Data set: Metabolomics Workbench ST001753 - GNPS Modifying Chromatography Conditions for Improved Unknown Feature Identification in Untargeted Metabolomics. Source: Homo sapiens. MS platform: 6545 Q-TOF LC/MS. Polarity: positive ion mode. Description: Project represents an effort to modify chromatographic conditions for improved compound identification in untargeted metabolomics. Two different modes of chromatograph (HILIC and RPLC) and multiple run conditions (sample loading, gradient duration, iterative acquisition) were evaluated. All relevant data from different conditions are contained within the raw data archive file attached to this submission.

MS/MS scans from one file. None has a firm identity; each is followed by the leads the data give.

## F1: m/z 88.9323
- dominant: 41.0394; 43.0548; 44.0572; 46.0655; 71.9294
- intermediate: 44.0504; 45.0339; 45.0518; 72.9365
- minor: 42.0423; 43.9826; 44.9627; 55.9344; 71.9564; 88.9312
Reads as iron adduct ion (FeHO2+). Estimated probability 0.97.

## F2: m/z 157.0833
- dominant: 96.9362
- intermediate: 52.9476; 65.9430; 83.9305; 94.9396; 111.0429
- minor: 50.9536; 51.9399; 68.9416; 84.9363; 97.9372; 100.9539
Reads as inorganic or metal-containing ion. Estimated probability 0.80.

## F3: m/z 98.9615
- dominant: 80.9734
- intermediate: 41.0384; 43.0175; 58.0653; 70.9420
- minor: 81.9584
Reads as inorganic or metal-containing ion. Estimated probability 0.80.

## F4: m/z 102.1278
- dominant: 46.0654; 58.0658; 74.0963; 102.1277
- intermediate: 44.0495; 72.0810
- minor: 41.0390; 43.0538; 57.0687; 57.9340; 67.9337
Likely Triethylamine, CCN(CC)CC (C6H15N, [M+H]+). Likely class: Organonitrogen compounds. Estimated probability 0.80.
Peak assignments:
- 102.1277 precursor
- 74.0963 C4H12N+ loss of C2H4
- 72.0810 C4H10N+ loss of C2H6
- 58.0658 C3H8N+ loss of C3H8
- 46.0654 C2H8N+ loss of C4H8
- 44.0495 C2H6N+ loss of C4H10
- 41.0390 C3H5+ loss of C3H11N
Structure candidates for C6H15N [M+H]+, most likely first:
- Triethylamine, CCN(CC)CC 0.80
- other 0.20

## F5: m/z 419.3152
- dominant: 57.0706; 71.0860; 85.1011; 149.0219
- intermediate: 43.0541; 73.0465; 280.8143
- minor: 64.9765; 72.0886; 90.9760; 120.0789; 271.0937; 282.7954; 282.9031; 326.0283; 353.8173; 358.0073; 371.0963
Ion formula probably C26H43O4+. This spectrum alone may not be enough to confirm it. Estimated probability 0.71.
Peak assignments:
- 85.1011 C6H13+
- 71.0860 C5H11+
- 57.0706 C4H9+
- 43.0541 C3H7+

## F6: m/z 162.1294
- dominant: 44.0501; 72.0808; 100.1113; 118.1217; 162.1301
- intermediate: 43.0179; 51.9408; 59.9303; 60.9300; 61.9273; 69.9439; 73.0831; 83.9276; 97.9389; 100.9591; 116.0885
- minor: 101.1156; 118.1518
Losses from the precursor: C2H6O to 116.0885. Low-mass fragments fit 100.1113 C6H14N+, 72.0808 C4H10N+, 44.0501 C2H6N+.

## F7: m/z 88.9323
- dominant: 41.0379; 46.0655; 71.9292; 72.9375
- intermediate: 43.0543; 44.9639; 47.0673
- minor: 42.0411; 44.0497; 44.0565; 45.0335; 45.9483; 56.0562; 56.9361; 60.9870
Reads as iron adduct ion (FeHO2+). Estimated probability 0.97.

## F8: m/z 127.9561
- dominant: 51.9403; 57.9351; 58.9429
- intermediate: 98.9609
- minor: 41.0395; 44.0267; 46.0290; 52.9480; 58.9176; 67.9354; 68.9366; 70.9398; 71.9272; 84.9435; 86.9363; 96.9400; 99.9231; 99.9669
Reads as inorganic or metal-containing ion. Estimated probability 0.80.

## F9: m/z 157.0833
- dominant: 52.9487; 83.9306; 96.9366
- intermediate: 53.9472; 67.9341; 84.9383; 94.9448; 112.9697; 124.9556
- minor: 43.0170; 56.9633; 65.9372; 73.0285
Reads as inorganic or metal-containing ion. Estimated probability 0.80.

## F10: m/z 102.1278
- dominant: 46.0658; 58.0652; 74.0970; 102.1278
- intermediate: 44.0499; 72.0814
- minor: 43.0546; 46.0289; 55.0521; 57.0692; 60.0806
Likely Triethylamine, CCN(CC)CC (C6H15N, [M+H]+). Likely class: Organonitrogen compounds. Estimated probability 0.80.
Peak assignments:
- 102.1278 precursor
- 74.0970 C4H12N+ loss of C2H4
- 72.0814 C4H10N+ loss of C2H6
- 58.0652 C3H8N+ loss of C3H8
- 57.0692 C4H9+ loss of C2H7N
- 46.0658 C2H8N+ loss of C4H8
- 44.0499 C2H6N+ loss of C4H10
Structure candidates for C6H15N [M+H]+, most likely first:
- Triethylamine, CCN(CC)CC 0.80
- other 0.20

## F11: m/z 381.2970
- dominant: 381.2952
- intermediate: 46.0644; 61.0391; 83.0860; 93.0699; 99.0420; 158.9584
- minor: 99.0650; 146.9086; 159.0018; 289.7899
Low-mass fragments fit 93.0699 C7H9+, 83.0860 C6H11+, 46.0644 C2H8N+.

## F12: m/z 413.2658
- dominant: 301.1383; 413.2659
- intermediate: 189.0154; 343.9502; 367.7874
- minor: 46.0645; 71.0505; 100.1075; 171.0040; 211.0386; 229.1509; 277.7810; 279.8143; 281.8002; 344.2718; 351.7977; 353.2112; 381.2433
Ion formula probably C24H38NaO4+.

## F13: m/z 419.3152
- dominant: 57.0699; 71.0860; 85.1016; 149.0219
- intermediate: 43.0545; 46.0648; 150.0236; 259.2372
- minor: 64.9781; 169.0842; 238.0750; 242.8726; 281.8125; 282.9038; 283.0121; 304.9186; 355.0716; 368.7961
Ion formula probably C26H43O4+. This spectrum alone may not be enough to confirm it. Estimated probability 0.74.
Peak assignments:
- 85.1016 C6H13+
- 71.0860 C5H11+
- 57.0699 C4H9+
- 43.0545 C3H7+

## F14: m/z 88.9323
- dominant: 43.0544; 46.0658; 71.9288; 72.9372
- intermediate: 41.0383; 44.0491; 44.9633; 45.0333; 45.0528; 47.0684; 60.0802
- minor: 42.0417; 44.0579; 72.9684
Reads as iron adduct ion (FeHO2+). Estimated probability 0.97.

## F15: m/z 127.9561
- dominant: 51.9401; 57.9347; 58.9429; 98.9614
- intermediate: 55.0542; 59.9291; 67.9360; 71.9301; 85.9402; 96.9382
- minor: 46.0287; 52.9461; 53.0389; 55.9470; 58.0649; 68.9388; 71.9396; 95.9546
Reads as inorganic or metal-containing ion. Estimated probability 0.80.

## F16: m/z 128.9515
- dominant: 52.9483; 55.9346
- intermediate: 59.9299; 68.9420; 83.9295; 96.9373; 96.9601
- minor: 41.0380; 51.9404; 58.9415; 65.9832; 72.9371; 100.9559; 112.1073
Reads as inorganic or metal-containing ion. Estimated probability 0.80.

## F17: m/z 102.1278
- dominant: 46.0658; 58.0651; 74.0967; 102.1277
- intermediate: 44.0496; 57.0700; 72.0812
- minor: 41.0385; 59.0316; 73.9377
Likely Triethylamine, CCN(CC)CC (C6H15N, [M+H]+). Likely class: Organonitrogen compounds. Estimated probability 0.80.
Peak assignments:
- 102.1277 precursor
- 74.0967 C4H12N+ loss of C2H4
- 72.0812 C4H10N+ loss of C2H6
- 58.0651 C3H8N+ loss of C3H8
- 57.0700 C4H9+ loss of C2H7N
- 46.0658 C2H8N+ loss of C4H8
- 44.0496 C2H6N+ loss of C4H10
- 41.0385 C3H5+ loss of C3H11N
Structure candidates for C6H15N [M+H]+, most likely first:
- Triethylamine, CCN(CC)CC 0.80
- other 0.20

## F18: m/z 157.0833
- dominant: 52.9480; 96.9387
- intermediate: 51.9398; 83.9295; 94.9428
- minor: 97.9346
Reads as inorganic or metal-containing ion. Estimated probability 0.80.

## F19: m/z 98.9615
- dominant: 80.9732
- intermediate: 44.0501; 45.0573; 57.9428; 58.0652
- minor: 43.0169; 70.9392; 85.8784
Reads as inorganic or metal-containing ion. Estimated probability 0.80.

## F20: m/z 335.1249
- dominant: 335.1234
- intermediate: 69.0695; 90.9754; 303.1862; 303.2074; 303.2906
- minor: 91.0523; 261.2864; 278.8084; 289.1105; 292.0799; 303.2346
Ion formula probably C19H20NaO4+.

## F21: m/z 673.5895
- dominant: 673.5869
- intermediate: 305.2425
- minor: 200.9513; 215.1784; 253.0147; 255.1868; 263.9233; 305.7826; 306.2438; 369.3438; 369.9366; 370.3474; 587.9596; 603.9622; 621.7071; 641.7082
Ion formula probably C47H77O2+.

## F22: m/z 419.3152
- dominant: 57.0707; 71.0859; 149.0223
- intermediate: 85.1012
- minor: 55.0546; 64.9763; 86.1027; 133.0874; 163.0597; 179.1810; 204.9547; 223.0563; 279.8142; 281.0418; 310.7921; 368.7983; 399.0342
Ranked ion formulas (unconfirmed): C26H43O4+, score 0.81. The first would be C26H42O4 as [M+H]+. Assuming C26H43O4+: fragments: 149.0223 C8H5O3+, 85.1012 C6H13+, 71.0859 C5H11+, 57.0707 C4H9+. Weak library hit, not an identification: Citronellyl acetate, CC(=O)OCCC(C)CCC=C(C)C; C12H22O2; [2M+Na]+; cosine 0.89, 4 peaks.

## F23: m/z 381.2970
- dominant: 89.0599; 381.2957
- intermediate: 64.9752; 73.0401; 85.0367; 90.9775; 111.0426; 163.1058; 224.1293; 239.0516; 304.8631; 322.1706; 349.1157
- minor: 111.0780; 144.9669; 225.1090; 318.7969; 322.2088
Low-mass fragments fit 89.0599 C4H9O2+, 73.0401 C2H5N2O+.

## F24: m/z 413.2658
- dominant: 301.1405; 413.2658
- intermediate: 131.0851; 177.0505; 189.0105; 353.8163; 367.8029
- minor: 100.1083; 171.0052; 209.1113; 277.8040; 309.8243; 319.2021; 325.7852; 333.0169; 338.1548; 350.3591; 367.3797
Tentatively Dioctyl Phthalate, CCCCCCCCOC(=O)c1ccccc1C(=O)OCCCCCCCC or a related isomer (C24H38O4, [M+Na]+).

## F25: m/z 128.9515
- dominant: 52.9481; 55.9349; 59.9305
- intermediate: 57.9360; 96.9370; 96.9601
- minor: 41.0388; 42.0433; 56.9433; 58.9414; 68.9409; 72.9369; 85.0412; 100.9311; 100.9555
Reads as inorganic or metal-containing ion. Estimated probability 0.80.
